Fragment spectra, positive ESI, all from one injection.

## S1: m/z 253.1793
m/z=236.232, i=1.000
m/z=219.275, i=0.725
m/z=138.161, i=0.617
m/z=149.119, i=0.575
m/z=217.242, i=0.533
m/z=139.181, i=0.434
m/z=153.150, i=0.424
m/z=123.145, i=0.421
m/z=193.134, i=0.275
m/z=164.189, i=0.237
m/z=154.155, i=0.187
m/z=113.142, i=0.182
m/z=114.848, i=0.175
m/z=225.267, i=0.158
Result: The ion is C15H25O3+. A better scan would help confirm this. Some main peaks are unassigned, so the spectrum may be mixed. Observed at 7.5 min.

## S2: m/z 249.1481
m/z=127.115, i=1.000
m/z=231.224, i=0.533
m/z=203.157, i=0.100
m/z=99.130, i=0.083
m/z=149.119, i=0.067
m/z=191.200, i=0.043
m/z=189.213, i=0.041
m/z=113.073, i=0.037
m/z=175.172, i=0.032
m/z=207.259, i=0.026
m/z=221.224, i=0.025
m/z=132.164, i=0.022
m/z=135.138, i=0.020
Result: The ion is C15H21O3+. A better scan would help confirm this. Some main peaks are unassigned, so the spectrum may be mixed. Observed at 7.5 min.

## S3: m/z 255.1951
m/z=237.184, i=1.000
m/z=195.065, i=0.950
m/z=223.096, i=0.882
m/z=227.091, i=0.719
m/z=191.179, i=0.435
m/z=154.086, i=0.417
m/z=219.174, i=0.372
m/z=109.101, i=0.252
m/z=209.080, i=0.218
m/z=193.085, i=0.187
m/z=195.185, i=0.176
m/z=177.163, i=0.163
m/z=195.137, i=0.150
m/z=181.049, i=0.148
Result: C15H27O3+; most likely C15H26O3 as [M+H]+. No structure assigned. Observed at 7.6 min.

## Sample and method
Source: Homo sapiens
Mass spectrometer: LTQ Orbitrap Velos
Sample: material: primary human airway epithelial cells; time: 36 h; treatment: icMERS-CoV infection; method: lipidomics LC-MS/MS positive mode, HSS T3 column, LTQ Orbitrap Velos
Title: Primary human airway epithelial cells lipidome response to an icMERS coronavirus MHAE003
Tags: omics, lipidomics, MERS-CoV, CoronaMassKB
